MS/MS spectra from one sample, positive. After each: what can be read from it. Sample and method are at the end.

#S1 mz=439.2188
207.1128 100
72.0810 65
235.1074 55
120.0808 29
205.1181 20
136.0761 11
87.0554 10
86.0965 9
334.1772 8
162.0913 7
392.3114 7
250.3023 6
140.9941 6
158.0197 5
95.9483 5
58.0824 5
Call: Ion formula probably C20H31N4O7+. Retention time: 2.0 min.
Assigned peaks: 72.0810 C4H10N+; 86.0965 C5H12N+; 87.0554 C3H7N2O+; 120.0808 C8H10N+; 136.0761 C8H10NO+; 140.9941 C4HN2O4+; 158.0197 C4H4N3O4+; 162.0913 C10H12NO+; 205.1181 C8H17N2O4+; 207.1128 C11H15N2O2+; 235.1074 C12H15N2O3+

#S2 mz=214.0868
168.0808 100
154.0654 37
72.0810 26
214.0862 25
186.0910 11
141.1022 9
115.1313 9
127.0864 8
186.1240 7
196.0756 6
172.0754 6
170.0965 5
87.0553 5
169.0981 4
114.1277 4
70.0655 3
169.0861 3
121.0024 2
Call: C13H12NO2+; most likely C13H11NO2 as [M+H]+. No structure assigned. Retention time: 1.9 min.
Assigned peaks: 154.0654 C11H8N+; 168.0808 C12H10N+; 170.0965 C12H12N+; 172.0754 C11H10NO+; 186.0910 C12H12NO+; 196.0756 C13H10NO+; 214.0862 C13H12NO2+ precursor

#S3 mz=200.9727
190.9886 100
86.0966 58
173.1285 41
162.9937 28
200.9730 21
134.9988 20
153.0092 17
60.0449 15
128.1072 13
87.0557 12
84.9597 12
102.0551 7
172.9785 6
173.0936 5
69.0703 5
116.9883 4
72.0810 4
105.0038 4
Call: Reads as calcium adduct ion (CaC8H3NO3+). A better scan would help confirm this. Retention time: 1.8 min.

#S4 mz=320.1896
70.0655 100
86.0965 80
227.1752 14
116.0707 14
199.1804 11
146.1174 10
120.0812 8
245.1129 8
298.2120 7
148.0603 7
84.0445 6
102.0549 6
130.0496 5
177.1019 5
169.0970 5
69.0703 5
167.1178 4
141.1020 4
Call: Small ions: 148.0603 C5H10NO4+, 146.1174 C7H16NO2+, 120.0812 C8H10N+, 116.0707 C5H10NO2+, 102.0549 C4H8NO2+, 86.0965 C5H12N+, 84.0445 C4H6NO+, 70.0655 C4H8N+. Possible markers: 86.0965 (leucine or isoleucine immonium), 70.0655 (proline immonium). Tentative formulas, best first: C15H30NO4S+ (score 0.18, explains 65%). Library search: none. Retention time: 2.6 min.

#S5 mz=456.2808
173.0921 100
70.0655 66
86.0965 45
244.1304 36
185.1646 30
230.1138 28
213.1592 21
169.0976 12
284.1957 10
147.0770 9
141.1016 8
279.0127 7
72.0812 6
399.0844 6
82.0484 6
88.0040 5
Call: Ion formula probably C21H38N5O6+. Retention time: 1.8 min.
Assigned peaks: 70.0655 C4H8N+; 72.0812 C4H10N+; 86.0965 C5H12N+; 141.1016 C7H13N2O+; 147.0770 C5H11N2O3+; 169.0976 C8H13N2O2+; 173.0921 C7H13N2O3+; 185.1646 C10H21N2O+; 213.1592 C11H21N2O2+; 230.1138 C9H16N3O4+

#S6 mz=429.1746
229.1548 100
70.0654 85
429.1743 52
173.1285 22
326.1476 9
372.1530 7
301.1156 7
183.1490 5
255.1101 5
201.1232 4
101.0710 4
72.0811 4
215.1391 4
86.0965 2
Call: C19H26N4NaO6+; most likely C19H26N4O6 as [M+Na]+. No structure assigned. A better scan would help confirm this. Retention time: 2.5 min.
Structure candidates for C19H26N4O6 [M+Na]+, most likely first: 0.14 CC(=O)NC(C)C(=O)NC(Cc1ccccc1)C(=O)NC(C)C(=O)NCC(=O)O (in silico); 0.86 something else
Assigned peaks: 70.0654 C4H8N+; 173.1285 C8H17N2O2+; 183.1490 C10H19N2O+; 201.1232 C9H17N2O3+; 229.1548 C11H21N2O3+; 255.1101 C13H16N2NaO2+; 301.1156 C14H18N2NaO4+; 326.1476 C16H21N3NaO3+; 372.1530 C17H23N3NaO5+; 429.1743 C19H26N4NaO6+ precursor

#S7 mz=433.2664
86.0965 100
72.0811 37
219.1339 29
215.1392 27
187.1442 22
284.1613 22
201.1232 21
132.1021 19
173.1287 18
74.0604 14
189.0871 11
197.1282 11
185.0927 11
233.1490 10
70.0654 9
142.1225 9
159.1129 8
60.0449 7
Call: Ion formula probably C19H37N4O7+. Retention time: 2.4 min.
Assigned peaks: 60.0449 C2H6NO+; 70.0654 C4H8N+; 72.0811 C4H10N+; 74.0604 C3H8NO+; 86.0965 C5H12N+; 132.1021 C6H14NO2+; 142.1225 C8H16NO+; 159.1129 C7H15N2O2+; 173.1287 C8H17N2O2+; 185.0927 C8H13N2O3+; 187.1442 C9H19N2O2+; 189.0871 C7H13N2O4+; 197.1282 C10H17N2O2+; 201.1232 C9H17N2O3+; 215.1392 C10H19N2O3+; 219.1339 C9H19N2O4+; 233.1490 C10H21N2O4+; 284.1613 C13H22N3O4+

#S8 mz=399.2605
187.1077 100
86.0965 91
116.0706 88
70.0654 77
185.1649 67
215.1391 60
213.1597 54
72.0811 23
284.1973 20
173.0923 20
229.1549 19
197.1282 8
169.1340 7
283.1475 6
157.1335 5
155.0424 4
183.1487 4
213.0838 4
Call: C19H35N4O5+; most likely C19H34N4O5 as [M+H]+. No structure assigned. Likely class: Polypeptides. Retention time: 2.2 min.
Structure candidates for C19H34N4O5 [M+H]+, most likely first: 0.06 CCC(C)C(N)C(=O)NC(C(=O)NC(C)C(=O)N1CCCC1C(=O)O)C(C)C (in silico); 0.06 CC(C)CC(N)C(=O)NC(C(=O)NC(C)C(=O)N1CCCC1C(=O)O)C(C)C (in silico); 0.88 something else
Assigned peaks: 70.0654 C4H8N+; 72.0811 C4H10N+; 86.0965 C5H12N+; 116.0706 C5H10NO2+; 157.1335 C8H17N2O+; 169.1340 C9H17N2O+; 173.0923 C7H13N2O3+; 183.1487 C10H19N2O+; 185.1649 C10H21N2O+; 187.1077 C8H15N2O3+; 197.1282 C10H17N2O2+; 213.1597 C11H21N2O2+; 215.1391 C10H19N2O3+; 229.1549 C11H21N2O3+; 284.1973 C14H26N3O3+

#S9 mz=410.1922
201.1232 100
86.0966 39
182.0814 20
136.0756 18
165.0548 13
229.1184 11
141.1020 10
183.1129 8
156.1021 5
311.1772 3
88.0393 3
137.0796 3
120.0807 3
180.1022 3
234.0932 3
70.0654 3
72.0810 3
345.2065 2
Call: Tentatively Asp-Ile-Tyr, CCC(C)C(NC(=O)C(N)CC(=O)O)C(=O)NC(Cc1ccc(O)cc1)C(=O)O or a related isomer (C19H27N3O7, [M+H]+). Retention time: 2.4 min.
Structure candidates for C19H27N3O7 [M+H]+, most likely first: 0.32 Asp-Ile-Tyr, CCC(C)C(NC(=O)C(N)CC(=O)O)C(=O)NC(Cc1ccc(O)cc1)C(=O)O; 0.08 Asp-Leu-Tyr, CC(C)CC(NC(=O)C(N)CC(=O)O)C(=O)NC(Cc1ccc(O)cc1)C(=O)O; 0.60 something else
Assigned peaks: 86.0966 C5H12N+; 136.0756 C8H10NO+; 141.1020 C7H13N2O+; 156.1021 C8H14NO2+; 165.0548 C9H9O3+; 182.0814 C9H12NO3+; 183.1129 C9H15N2O2+; 201.1232 C9H17N2O3+; 229.1184 C10H17N2O4+

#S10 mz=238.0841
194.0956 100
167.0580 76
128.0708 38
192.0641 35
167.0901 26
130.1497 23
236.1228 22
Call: Ion formula C13H13NNaO2+; adduct and structure open. Another ion of the same compound would help confirm this. Retention time: 2.5 min.

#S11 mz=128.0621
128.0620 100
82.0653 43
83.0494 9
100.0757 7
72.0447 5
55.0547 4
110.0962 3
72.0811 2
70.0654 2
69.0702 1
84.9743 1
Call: No formula scored well. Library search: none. Retention time: 2.5 min.

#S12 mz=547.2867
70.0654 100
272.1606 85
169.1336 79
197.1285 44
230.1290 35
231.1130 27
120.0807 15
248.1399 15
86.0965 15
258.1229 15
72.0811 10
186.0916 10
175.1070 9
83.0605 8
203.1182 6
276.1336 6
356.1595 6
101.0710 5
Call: C26H39N6O7+; most likely C26H38N6O7 as [M+H]+. No structure assigned. Retention time: 2.7 min.
Structure candidates for C26H38N6O7 [M+H]+, most likely first: 0.22 CC(C)C(NC(=O)C1CCCN1C(=O)C(Cc1ccccc1)NC(=O)C(N)CCC(N)=O)C(=O)NCC(=O)O (in silico); 0.78 something else
Assigned peaks: 70.0654 C4H8N+; 72.0811 C4H10N+; 83.0605 C4H7N2+; 86.0965 C5H12N+; 101.0710 C4H9N2O+; 120.0807 C8H10N+; 169.1336 C9H17N2O+; 175.1070 C7H15N2O3+; 186.0916 C12H12NO+; 197.1285 C10H17N2O2+; 203.1182 C12H15N2O+; 230.1290 C13H16N3O+; 231.1130 C13H15N2O2+; 248.1399 C13H18N3O2+; 258.1229 C14H16N3O2+; 272.1606 C12H22N3O4+; 276.1336 C14H18N3O3+

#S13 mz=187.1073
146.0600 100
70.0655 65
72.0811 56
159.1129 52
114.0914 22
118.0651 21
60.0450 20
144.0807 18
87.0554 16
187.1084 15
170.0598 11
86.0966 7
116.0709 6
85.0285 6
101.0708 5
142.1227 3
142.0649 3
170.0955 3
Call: Ion formula C8H15N2O3+; adduct and structure open. Retention time: 1.9 min.
Structure candidates for C8H14N2O3 [M+H]+, most likely first: 0.26 3-(hydroxymethyl)-6-propan-2-ylpiperazine-2,5-dione, CC(C)C1NC(=O)C(CO)NC1=O; 0.74 something else
Assigned peaks: 60.0450 C2H6NO+; 70.0655 C4H8N+; 72.0811 C4H10N+; 85.0285 C4H5O2+; 86.0966 C5H12N+; 87.0554 C3H7N2O+; 101.0708 C4H9N2O+; 114.0914 C6H12NO+; 116.0709 C5H10NO2+; 159.1129 C7H15N2O2+; 187.1084 C8H15N2O3+ precursor

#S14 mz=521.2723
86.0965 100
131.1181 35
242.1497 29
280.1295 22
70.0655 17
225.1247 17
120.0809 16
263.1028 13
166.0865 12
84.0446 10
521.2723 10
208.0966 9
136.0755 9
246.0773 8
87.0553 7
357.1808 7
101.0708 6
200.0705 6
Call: C24H37N6O7+; most likely C24H36N6O7 as [M+H]+. No structure assigned. Retention time: 2.5 min.
Structure candidates for C24H36N6O7 [M+H]+, most likely first: 0.05 CC(C)CC(NC(=O)C(N)CCC(N)=O)C(=O)NC(CC(N)=O)C(=O)NC(Cc1ccccc1)C(=O)O (in silico); 0.05 CC(C)CC(N)C(=O)NC(CCC(N)=O)C(=O)NC(CC(N)=O)C(=O)NC(Cc1ccccc1)C(=O)O (in silico); 0.90 something else
Assigned peaks: 70.0655 C4H8N+; 84.0446 C4H6NO+; 86.0965 C5H12N+; 87.0553 C3H7N2O+; 101.0708 C4H9N2O+; 120.0809 C8H10N+; 131.1181 C6H15N2O+; 136.0755 C8H10NO+; 166.0865 C9H12NO2+; 200.0705 C12H10NO2+; 208.0966 C11H14NO3+; 242.1497 C11H20N3O3+; 246.0773 C14H8N5+; 263.1028 C13H15N2O4+; 280.1295 C13H18N3O4+; 357.1808 C20H25N2O4+; 521.2723 C24H37N6O7+ precursor

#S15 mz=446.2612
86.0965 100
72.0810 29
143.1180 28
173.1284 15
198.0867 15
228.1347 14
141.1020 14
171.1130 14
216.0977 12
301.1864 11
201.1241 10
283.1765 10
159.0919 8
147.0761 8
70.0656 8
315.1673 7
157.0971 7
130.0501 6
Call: Ion formula probably C19H36N5O7+. Retention time: 2.2 min.
Assigned peaks: 70.0656 C4H8N+; 72.0810 C4H10N+; 86.0965 C5H12N+; 130.0501 C5H8NO3+; 141.1020 C7H13N2O+; 143.1180 C7H15N2O+; 147.0761 C5H11N2O3+; 157.0971 C7H13N2O2+; 159.0919 C10H11N2+; 171.1130 C8H15N2O2+; 173.1284 C8H17N2O2+; 198.0867 C8H12N3O3+; 201.1241 C9H17N2O3+; 216.0977 C8H14N3O4+; 228.1347 C10H18N3O3+; 283.1765 C13H23N4O3+; 301.1864 C13H25N4O4+

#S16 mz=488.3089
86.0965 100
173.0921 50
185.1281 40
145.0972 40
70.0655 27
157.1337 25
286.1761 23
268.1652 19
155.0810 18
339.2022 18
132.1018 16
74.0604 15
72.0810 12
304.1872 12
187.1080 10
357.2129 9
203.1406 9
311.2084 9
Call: Ion formula probably C22H42N5O7+. Retention time: 2.7 min.
Assigned peaks: 70.0655 C4H8N+; 72.0810 C4H10N+; 74.0604 C3H8NO+; 86.0965 C5H12N+; 132.1018 C6H14NO2+; 145.0972 C6H13N2O2+; 155.0810 C7H11N2O2+; 157.1337 C8H17N2O+; 173.0921 C7H13N2O3+; 185.1281 C9H17N2O2+; 187.1080 C8H15N2O3+; 268.1652 C13H22N3O3+; 286.1761 C13H24N3O4+; 304.1872 C13H26N3O5+; 311.2084 C15H27N4O3+; 339.2022 C16H27N4O4+; 357.2129 C16H29N4O5+

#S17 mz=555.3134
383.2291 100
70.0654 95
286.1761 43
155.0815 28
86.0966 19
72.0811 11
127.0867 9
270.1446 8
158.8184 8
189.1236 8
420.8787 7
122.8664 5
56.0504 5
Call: Ion formula probably C25H43N6O8+. Retention time: 2.6 min.
Assigned peaks: 56.0504 C3H6N+; 70.0654 C4H8N+; 72.0811 C4H10N+; 86.0966 C5H12N+; 127.0867 C6H11N2O+; 155.0815 C7H11N2O2+; 189.1236 C8H17N2O3+; 270.1446 C12H20N3O4+; 286.1761 C13H24N3O4+; 383.2291 C18H31N4O5+

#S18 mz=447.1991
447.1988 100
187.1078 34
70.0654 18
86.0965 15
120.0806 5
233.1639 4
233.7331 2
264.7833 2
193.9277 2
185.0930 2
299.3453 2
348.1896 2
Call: Small ions: 120.0806 C8H10N+, 86.0965 C5H12N+, 70.0654 C4H8N+. Possible markers: 86.0965 (leucine or isoleucine immonium), 70.0654 (proline immonium). No formula scored well. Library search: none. Retention time: 2.8 min.

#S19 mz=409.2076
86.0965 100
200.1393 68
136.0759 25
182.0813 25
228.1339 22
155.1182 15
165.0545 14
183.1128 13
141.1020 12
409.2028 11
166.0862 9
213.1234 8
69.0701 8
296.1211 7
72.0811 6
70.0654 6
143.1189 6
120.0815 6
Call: Tentatively Asn-Ile-Tyr, CCC(C)C(NC(=O)C(N)CC(N)=O)C(=O)NC(Cc1ccc(O)cc1)C(=O)O or a related isomer (C19H28N4O6, [M+H]+). Retention time: 2.0 min.
Structure candidates for C19H28N4O6 [M+H]+, most likely first: 0.17 Asn-Ile-Tyr, CCC(C)C(NC(=O)C(N)CC(N)=O)C(=O)NC(Cc1ccc(O)cc1)C(=O)O; 0.04 Asn-Leu-Tyr, CC(C)CC(NC(=O)C(N)CC(N)=O)C(=O)NC(Cc1ccc(O)cc1)C(=O)O; 0.04 Ile-Asn-Tyr, CCC(C)C(N)C(=O)NC(CC(N)=O)C(=O)NC(Cc1ccc(O)cc1)C(=O)O; 0.75 something else
Assigned peaks: 69.0701 C5H9+; 70.0654 C4H8N+; 72.0811 C4H10N+; 86.0965 C5H12N+; 120.0815 C8H10N+; 136.0759 C8H10NO+; 141.1020 C7H13N2O+; 155.1182 C8H15N2O+; 165.0545 C9H9O3+; 166.0862 C9H12NO2+; 182.0813 C9H12NO3+; 183.1128 C9H15N2O2+; 200.1393 C9H18N3O2+; 213.1234 C10H17N2O3+; 228.1339 C10H18N3O3+

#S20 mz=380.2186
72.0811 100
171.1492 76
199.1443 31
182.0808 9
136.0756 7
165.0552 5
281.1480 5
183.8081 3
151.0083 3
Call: Likely Val-Val-Tyr, CC(C)C(N)C(=O)NC(C(=O)NC(Cc1ccc(O)cc1)C(=O)O)C(C)C or a close isomer (C19H29N3O5, [M+H]+). Likely class: Polypeptides. Retention time: 1.9 min.
Structure candidates for C19H29N3O5 [M+H]+, most likely first: 0.71 Val-Val-Tyr, CC(C)C(N)C(=O)NC(C(=O)NC(Cc1ccc(O)cc1)C(=O)O)C(C)C; 0.29 something else
Assigned peaks: 72.0811 C4H10N+; 136.0756 C8H10NO+; 165.0552 C9H9O3+; 171.1492 C9H19N2O+; 182.0808 C9H12NO3+; 199.1443 C10H19N2O2+

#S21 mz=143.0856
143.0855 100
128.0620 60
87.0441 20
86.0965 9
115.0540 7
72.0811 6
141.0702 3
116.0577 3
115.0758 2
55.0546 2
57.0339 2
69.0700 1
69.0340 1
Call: Losses from the precursor: C2H4 to 115.0540. Small ions: 141.0702 C11H9+, 115.0540 C9H7+. No formula scored well. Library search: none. Retention time: 2.5 min.

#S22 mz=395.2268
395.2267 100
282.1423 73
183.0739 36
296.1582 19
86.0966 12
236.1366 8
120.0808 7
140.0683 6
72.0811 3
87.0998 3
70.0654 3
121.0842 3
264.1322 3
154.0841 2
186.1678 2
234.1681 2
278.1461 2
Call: Ion formula probably C17H32N4NaO5+. Retention time: 2.3 min.
Assigned peaks: 70.0654 C4H8N+; 72.0811 C4H10N+; 86.0966 C5H12N+; 120.0808 C8H10N+; 140.0683 C5H11NNaO2+; 183.0739 C6H12N2NaO3+; 236.1366 C10H19N3NaO2+; 282.1423 C11H21N3NaO4+; 296.1582 C12H23N3NaO4+; 395.2267 C17H32N4NaO5+ precursor

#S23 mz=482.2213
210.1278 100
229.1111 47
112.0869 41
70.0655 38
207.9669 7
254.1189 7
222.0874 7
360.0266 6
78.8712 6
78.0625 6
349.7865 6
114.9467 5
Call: Small ions: 112.0869 C5H10N3+, 70.0655 C4H8N+. Possible markers: 70.0655 (proline immonium). No formula scored well. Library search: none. Retention time: 1.8 min.

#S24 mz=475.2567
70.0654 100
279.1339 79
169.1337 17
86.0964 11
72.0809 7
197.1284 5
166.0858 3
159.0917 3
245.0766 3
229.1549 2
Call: Small ions: 169.1337 C9H17N2O+, 86.0964 C5H12N+, 72.0809 C4H10N+, 70.0654 C4H8N+. Possible markers: 70.0654 (proline immonium). No formula scored well. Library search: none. Retention time: 2.4 min.

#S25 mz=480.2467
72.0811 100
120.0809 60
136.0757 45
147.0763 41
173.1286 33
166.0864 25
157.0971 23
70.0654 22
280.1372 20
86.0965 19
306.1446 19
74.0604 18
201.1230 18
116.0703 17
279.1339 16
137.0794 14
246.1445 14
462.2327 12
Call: Small ions: 173.1286 C8H17N2O2+, 166.0864 C9H12NO2+, 157.0971 C7H13N2O2+, 147.0763 C5H11N2O3+, 136.0757 C8H10NO+, 120.0809 C8H10N+, 116.0703 C5H10NO2+, 86.0965 C5H12N+, 74.0604 C3H8NO+, 72.0811 C4H10N+, 70.0654 C4H8N+. Possible markers: 136.0757 (tyrosine immonium), 120.0809 (phenylalanine immonium), 86.0965 (leucine or isoleucine immonium). No formula scored well. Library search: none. Retention time: 2.3 min.

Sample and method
Source given for the study: environmental samples
Mass spectrometer: Q Exactive
Method: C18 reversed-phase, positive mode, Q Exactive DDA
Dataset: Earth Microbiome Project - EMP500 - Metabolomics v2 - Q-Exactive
